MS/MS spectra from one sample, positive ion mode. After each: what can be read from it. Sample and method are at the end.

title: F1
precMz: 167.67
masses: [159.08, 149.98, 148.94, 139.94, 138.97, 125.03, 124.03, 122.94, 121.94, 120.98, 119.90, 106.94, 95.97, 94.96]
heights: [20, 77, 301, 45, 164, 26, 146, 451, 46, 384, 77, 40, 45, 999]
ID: Likely inorganic or metal-containing ion. (p = 0.65). Observed at 6.4 min.

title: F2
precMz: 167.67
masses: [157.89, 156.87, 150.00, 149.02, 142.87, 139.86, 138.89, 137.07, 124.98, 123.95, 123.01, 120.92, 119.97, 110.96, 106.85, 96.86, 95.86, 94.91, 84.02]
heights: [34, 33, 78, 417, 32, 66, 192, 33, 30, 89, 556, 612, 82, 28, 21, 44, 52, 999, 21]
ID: Likely inorganic or metal-containing ion. (p = 0.65). Observed at 7.0 min.

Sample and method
Source: Aspergillus flavus
Acquired on: LTQ FT
Treatment: monoculture (grown alone)
Extract: acetonitrile:water
Dataset: Peanut Pathogen Interactions
